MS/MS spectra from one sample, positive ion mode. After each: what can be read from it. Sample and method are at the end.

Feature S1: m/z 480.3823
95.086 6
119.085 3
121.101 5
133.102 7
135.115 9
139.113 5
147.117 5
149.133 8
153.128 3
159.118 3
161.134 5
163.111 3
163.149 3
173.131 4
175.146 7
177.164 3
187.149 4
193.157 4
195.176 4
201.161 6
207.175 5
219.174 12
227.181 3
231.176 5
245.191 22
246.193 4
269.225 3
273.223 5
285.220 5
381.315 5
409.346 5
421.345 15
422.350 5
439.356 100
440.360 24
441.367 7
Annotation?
Ion formula probably C32H50NO2+. This ion alone may not settle the call. tR 8.8 min.
Peak formulas, by exact mass: 95.086 C7H11+; 121.101 C9H13+; 133.102 C10H13+; 147.117 C11H15+; 149.133 C11H17+; 207.175 C14H23O+; 219.174 C15H23O+; 245.191 C17H25O+; 285.220 C20H29O+; 381.315 C27H41O+; 409.346 C29H45O+; 421.345 C30H45O+; 439.356 C30H47O2+

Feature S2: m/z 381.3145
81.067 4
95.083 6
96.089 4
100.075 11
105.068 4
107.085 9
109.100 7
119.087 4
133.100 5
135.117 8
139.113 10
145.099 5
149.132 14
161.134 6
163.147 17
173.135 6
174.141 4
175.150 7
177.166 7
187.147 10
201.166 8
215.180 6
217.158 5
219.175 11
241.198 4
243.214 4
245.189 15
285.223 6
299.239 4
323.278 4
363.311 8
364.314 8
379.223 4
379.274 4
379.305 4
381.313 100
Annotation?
Ion formula probably C27H41O+. tR 8.8 min.

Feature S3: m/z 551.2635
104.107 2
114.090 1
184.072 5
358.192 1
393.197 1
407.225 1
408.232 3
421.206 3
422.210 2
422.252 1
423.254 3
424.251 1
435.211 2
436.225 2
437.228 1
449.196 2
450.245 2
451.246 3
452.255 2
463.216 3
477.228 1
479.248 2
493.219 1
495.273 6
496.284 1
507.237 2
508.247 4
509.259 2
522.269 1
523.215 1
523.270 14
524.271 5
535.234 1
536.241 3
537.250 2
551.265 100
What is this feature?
Neutral losses: CO to 523.270. Small ions: 104.107 C5H14NO+. No confident formula. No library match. tR 8.8 min.

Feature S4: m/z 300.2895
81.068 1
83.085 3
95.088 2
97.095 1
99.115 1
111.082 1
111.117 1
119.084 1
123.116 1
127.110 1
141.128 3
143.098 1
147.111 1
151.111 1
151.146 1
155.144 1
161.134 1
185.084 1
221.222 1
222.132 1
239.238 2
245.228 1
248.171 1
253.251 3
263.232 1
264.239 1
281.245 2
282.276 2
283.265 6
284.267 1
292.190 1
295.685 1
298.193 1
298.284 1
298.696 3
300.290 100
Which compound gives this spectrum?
Ion formula C18H38NO2+; adduct and structure open. tR 8.9 min.

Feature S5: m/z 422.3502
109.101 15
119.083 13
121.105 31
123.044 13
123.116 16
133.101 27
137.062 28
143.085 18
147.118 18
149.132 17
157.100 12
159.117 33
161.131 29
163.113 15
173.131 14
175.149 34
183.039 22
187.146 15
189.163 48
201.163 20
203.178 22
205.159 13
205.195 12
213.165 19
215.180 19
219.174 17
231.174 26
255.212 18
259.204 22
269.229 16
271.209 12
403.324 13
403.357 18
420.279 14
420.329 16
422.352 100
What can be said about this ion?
Ion formula probably C30H45O+. What was isolated is the M+1 isotope of that ion. tR 8.9 min.

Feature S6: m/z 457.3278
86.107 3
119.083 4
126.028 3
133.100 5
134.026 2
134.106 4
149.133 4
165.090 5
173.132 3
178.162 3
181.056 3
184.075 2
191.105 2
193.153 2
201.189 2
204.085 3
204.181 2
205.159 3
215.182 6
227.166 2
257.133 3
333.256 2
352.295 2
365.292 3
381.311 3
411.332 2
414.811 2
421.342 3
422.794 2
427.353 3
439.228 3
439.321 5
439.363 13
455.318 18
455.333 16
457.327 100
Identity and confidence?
Ion formula probably C27H46NaO4+. This ion alone may not settle the call. tR 8.9 min.

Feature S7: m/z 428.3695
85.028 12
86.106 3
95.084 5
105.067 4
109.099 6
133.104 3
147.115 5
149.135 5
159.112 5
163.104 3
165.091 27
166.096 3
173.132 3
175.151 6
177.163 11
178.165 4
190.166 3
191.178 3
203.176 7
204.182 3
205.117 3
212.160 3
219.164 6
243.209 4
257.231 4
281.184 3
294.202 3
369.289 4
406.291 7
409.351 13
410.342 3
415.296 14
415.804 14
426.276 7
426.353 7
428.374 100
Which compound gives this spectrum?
Small ions: 173.132 C13H17+, 85.028 C4H5O2+. No confident formula. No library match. tR 8.9 min.

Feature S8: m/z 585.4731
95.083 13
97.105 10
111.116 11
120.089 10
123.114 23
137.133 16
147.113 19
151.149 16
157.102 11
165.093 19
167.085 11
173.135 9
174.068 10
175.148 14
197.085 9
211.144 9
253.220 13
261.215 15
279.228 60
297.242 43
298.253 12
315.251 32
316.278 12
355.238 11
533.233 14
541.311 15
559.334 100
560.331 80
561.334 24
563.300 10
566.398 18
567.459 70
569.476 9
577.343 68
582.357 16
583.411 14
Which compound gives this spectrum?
Ion formula probably C34H65O7+. A better scan would help confirm this. Much of the strong signal is not assigned to this ion. tR 8.9 min.

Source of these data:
Organism or sample type: Mus musculus
Instrument: maXis
Study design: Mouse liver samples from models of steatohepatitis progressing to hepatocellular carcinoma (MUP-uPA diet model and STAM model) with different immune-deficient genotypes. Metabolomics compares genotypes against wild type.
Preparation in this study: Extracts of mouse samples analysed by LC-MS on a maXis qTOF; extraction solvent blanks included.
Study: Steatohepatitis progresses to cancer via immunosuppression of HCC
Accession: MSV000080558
